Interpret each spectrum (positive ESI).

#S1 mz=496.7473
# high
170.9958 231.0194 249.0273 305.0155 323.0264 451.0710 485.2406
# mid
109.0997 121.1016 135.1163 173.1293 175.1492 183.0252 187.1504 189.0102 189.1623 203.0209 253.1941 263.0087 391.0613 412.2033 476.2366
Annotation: Small ions: 135.1163 C10H15+, 121.1016 C9H13+. Formula: undetermined. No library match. Retention time: 5.5 min.

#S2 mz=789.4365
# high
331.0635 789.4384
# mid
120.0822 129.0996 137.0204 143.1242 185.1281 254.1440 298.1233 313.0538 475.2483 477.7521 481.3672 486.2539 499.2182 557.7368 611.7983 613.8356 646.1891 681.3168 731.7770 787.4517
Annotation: Formula: undetermined. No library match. Retention time: 5.5 min.

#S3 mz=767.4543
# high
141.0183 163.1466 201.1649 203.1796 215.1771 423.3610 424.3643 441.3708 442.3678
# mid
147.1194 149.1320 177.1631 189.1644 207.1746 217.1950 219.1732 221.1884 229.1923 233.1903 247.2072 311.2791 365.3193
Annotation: [M+H]+ of C41H66O13; probably Soyasaponin IV, CC1(C)CC(O)C2(C)CCC3(C)C(=CCC4C5(C)CCC(OC6OC(C(=O)O)C(O)C(O)C6OC6OCC(O)C(O)C6O)C(C)(CO)C5CCC43C)C2C1 or a near isomer. Confidence 0.82. Retention time: 5.5 min.
Chance of each structure for C41H66O13 [M+H]+: 0.30 Soyasaponin IV, CC1(C)CC(O)C2(C)CCC3(C)C(=CCC4C5(C)CCC(OC6OC(C(=O)O)C(O)C(O)C6OC6OCC(O)C(O)C6O)C(C)(CO)C5CCC43C)C2C1; 0.05 CC1(C)CC(O)C2(C)CCC3(C)C(=CCC4C5(C)CCC(OC6OC(C(=O)O)C(O)C(O)C6OC6OC(CO)C(O)C6O)C(C)(CO)C5CCC43C)C2C1; 0.65 not listed
Peak assignments: 141.0183 C6H5O4+; 149.1320 C11H17+; 177.1631 C13H21+; 189.1644 C14H21+; 203.1796 C15H23+; 207.1746 C14H23O+; 217.1950 C16H25+; 219.1732 C15H23O+; 221.1884 C15H25O+; 233.1903 C16H25O+; 365.3193 C27H41+; 423.3610 C30H47O+; 441.3708 C30H49O2+

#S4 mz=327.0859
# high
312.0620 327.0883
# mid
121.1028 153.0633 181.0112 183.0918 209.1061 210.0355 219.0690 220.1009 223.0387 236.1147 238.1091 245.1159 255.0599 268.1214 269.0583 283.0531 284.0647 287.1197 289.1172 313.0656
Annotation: Tentative composition C18H15O6+. Some main peaks are unassigned, so the spectrum may be mixed. Retention time: 5.4 min.

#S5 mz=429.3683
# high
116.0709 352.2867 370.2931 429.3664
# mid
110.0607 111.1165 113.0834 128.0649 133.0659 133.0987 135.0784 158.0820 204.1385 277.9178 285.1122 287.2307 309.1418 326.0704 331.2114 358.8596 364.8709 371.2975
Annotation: Neutral losses: C3H9N to 370.2931. Small ions: 158.0820 C7H12NO3+, 116.0709 C5H10NO2+, 111.1165 C8H15+, 110.0607 C6H8NO+. Formula: undetermined. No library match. Retention time: 5.9 min.

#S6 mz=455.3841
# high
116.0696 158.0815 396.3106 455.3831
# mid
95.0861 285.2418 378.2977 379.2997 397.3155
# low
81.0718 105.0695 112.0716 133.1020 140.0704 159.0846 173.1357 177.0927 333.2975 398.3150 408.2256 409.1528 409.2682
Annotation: Tentative composition C26H51N2O4+. Confidence 0.61. Retention time: 6.0 min.
Chance of each structure for C26H51N2O4 [M]+: 0.05 CCCCCCC(O)CC=CCCCCCCCC(=O)NCCCC(C(=O)O)[N+](C)(C)C; 0.04 CCCCCCC(O)CC=CCCCCCCCC(=O)NC(CCC)(C(=O)O)[N+](C)(C)C; 0.04 CCCCCCC(O)CC=CCCCCCCCC(=O)NC(CC)C(C(=O)O)[N+](C)(C)C; 0.87 not listed
Peak assignments: 95.0861 C7H11+; 105.0695 C8H9+; 116.0696 C5H10NO2+; 140.0704 C7H10NO2+; 158.0815 C7H12NO3+; 285.2418 C17H33O3+; 333.2975 C19H41O4+; 378.2977 C23H40NO3+ (loss of C3H11NO); 396.3106 C23H42NO4+ (loss of C3H9N); 455.3831 C26H51N2O4+ (precursor)

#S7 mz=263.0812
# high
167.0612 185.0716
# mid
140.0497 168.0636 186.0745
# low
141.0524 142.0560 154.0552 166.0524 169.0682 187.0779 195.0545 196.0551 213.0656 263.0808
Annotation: Tentatively furan-2-yl(9H-pyrido[3,4-b]indol-1-yl)methanone, O=C(c1ccco1)c1nccc2c1[nH]c1ccccc12 (C16H10N2O2, [M+H]+). Confidence 0.66. Retention time: 5.9 min.
Chance of each structure for C16H10N2O2 [M+H]+: 0.66 furan-2-yl(9H-pyrido[3,4-b]indol-1-yl)methanone, O=C(c1ccco1)c1nccc2c1[nH]c1ccccc12; 0.03 furan-2-yl(pyrrolo[1,2-a]quinoxalin-4-yl)methanone, O=C(c1ccco1)c1nc2ccccc2n2cccc12; 0.31 not listed
Peak assignments: 140.0497 C10H6N+; 167.0612 C11H7N2+ (loss of C5H4O2); 213.0656 C12H9N2O2+ (loss of C4H2); 263.0808 C16H11N2O2+ (precursor)

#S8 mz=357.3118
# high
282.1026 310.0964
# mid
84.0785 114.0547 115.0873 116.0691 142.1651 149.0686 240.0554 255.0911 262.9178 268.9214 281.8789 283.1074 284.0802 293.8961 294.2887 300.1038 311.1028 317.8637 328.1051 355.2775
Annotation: Composition C20H41N2O3+; not identified further. This scan alone may not settle the call. Some main peaks are unassigned, so the spectrum may be mixed. Retention time: 5.8 min.

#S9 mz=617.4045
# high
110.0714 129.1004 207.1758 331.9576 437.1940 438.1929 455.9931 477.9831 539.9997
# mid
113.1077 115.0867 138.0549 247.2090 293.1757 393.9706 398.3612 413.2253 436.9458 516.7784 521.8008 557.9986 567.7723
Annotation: Small ions: 115.0867 C5H11N2O+, 113.1077 C6H13N2+. Formula: undetermined. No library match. Retention time: 5.8 min.

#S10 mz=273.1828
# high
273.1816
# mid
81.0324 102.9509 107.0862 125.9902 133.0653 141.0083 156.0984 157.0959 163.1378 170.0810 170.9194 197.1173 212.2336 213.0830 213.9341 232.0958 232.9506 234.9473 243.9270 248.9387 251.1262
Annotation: Composition C16H26NaO2+; not identified further. This ion alone may not settle the call. Retention time: 5.6 min.

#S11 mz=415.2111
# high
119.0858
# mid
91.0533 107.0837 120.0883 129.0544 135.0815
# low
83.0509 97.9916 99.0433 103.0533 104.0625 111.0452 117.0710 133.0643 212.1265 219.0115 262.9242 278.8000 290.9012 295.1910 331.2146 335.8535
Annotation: Tentative composition C22H32NaO6+. Confidence 0.62. Retention time: 5.9 min.
Chance of each structure for C22H32O6 [M+Na]+: 0.32 CC(=O)OCC(=CC(=O)O)CCC1C(C=O)=CC(O)C2C(C)(C)CCCC12C; 0.68 not listed
Peak assignments: 91.0533 C7H7+; 99.0433 C5H7O2+; 103.0533 C8H7+; 119.0858 C9H11+; 129.0544 C6H9O3+; 133.0643 C9H9O+; 295.1910 C17H27O4+

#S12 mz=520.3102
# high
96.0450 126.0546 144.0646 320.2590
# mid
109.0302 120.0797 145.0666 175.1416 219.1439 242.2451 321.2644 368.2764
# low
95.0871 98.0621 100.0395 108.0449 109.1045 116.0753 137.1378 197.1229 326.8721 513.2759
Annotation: Ion C25H46NO10+, likely [M+H]+ of C25H45NO10; structure open. This scan alone may not settle the call. Confidence 0.91. Retention time: 6.0 min.
Peak assignments: 96.0450 C5H6NO+; 100.0395 C4H6NO2+; 108.0449 C6H6NO+; 120.0797 C8H10N+; 126.0546 C6H8NO2+; 144.0646 C6H10NO3+; 320.2590 C20H34NO2+

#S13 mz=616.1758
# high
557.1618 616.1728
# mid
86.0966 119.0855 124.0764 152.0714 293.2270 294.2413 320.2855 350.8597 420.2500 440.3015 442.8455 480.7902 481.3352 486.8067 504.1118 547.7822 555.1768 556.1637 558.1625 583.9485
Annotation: Small ions: 152.0714 C8H10NO2+, 124.0764 C7H10NO+, 119.0855 C9H11+, 86.0966 C5H12N+. Commonly read as 86.0966 (leucine or isoleucine immonium), though other structures fit. Formula: undetermined. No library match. Retention time: 6.1 min.

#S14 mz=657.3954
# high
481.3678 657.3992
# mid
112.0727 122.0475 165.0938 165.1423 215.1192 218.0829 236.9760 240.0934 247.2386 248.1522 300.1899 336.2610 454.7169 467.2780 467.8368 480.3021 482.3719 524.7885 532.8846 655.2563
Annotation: Tentative composition C36H58NaO9+. This scan alone may not settle the call. Retention time: 5.8 min.

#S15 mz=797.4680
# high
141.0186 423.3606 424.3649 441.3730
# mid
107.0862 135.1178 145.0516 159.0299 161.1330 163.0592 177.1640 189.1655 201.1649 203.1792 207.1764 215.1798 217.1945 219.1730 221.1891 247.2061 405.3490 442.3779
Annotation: Tentatively Soyasaponin III, CC1(C)CC(O)C2(C)CCC3(C)C(=CCC4C5(C)CCC(OC6OC(C(=O)O)C(O)C(O)C6OC6OC(CO)C(O)C(O)C6O)C(C)(CO)C5CCC43C)C2C1 or a related isomer (C42H68O14, [M+H]+). Confidence 0.68. Retention time: 5.5 min.
Chance of each structure for C42H68O14 [M+H]+: 0.68 Soyasaponin III, CC1(C)CC(O)C2(C)CCC3(C)C(=CCC4C5(C)CCC(OC6OC(C(=O)O)C(O)C(O)C6OC6OC(CO)C(O)C(O)C6O)C(C)(CO)C5CCC43C)C2C1; 0.07 CC1(C)CC2C3=CCC4C5(C)CCC(OC6OC(C(=O)O)C(O)C(O)C6OC6OC(CO)C(O)C(O)C6O)C(C)(CO)C5CCC4(C)C3(C)CCC2(C)CC1O; 0.25 not listed
Peak assignments: 107.0862 C8H11+; 141.0186 C6H5O4+; 161.1330 C12H17+; 163.0592 C6H11O5+; 177.1640 C13H21+; 203.1792 C15H23+; 215.1798 C16H23+; 217.1945 C16H25+; 219.1730 C15H23O+; 221.1891 C15H25O+; 247.2061 C17H27O+; 405.3490 C30H45+; 423.3606 C30H47O+; 441.3730 C30H49O2+

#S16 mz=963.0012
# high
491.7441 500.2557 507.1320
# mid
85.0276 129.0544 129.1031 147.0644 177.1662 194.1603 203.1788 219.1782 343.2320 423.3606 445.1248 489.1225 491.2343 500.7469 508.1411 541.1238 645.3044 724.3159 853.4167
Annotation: Small ions: 85.0276 C4H5O2+. Formula: undetermined. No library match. Retention time: 5.4 min.

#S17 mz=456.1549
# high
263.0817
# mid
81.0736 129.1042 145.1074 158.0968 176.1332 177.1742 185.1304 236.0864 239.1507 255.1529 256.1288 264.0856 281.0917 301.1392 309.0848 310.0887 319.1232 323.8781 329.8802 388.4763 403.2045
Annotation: Ion C26H22N3O5+, likely [M+H]+ of C26H21N3O5; structure open. This scan alone may not settle the call. Confidence 0.81. Retention time: 5.4 min.
Chance of each structure for C26H21N3O5 [M+H]+: 0.17 O=C(NC(Cc1ccccc1)C(=O)O)c1cc2c([nH]c3ccccc32)c(-c2ccc(CO)o2)n1 (in silico); 0.83 not listed
Peak assignments: 158.0968 C11H12N+; 263.0817 C16H11N2O2+; 281.0917 C16H13N2O3+; 309.0848 C17H13N2O4+; 319.1232 C23H15N2+

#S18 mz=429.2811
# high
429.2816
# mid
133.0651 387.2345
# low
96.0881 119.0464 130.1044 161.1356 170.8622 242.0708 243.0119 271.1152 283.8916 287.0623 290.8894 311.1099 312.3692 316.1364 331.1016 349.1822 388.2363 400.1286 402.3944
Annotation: Neutral losses: C3H6 to 387.2345. Formula: undetermined. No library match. Retention time: 5.6 min.

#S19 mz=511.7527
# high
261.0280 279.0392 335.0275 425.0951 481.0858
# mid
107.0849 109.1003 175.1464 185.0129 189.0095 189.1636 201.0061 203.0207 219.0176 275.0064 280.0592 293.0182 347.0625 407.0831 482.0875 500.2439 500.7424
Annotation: Small ions: 109.1003 C8H13+, 107.0849 C8H11+. Formula: undetermined. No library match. Retention time: 5.4 min.

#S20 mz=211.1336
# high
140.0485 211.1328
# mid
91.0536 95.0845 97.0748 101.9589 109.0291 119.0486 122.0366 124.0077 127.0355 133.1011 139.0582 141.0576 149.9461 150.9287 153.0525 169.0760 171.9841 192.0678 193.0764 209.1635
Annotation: Small ions: 133.1011 C10H13+, 109.0291 C6H5O2+, 95.0845 C7H11+, 91.0536 C7H7+. Commonly read as 91.0536 (benzyl or tropylium), though other structures fit. Formula: undetermined. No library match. Retention time: 5.7 min.

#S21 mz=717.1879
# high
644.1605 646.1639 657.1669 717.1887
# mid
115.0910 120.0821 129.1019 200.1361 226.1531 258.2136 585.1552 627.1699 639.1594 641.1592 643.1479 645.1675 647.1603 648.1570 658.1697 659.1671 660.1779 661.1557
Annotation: Neutral losses: C2H4O2 to 657.1669. Formula: undetermined. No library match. Retention time: 5.4 min.

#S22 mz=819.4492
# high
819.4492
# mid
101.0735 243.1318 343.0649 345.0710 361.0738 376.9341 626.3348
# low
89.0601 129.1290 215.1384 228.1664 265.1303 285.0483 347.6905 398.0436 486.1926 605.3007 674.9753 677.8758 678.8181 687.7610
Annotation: Composition C42H68NaO14+; not identified further. This ion alone may not settle the call. Retention time: 5.5 min.

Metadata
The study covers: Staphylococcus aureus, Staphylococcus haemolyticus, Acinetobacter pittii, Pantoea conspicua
Acquired on: maXis
Extract: 50% methanol
Material: bacterial isolate extract
Method: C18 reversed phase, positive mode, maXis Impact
Study: Metabolome vs Metagenome Project
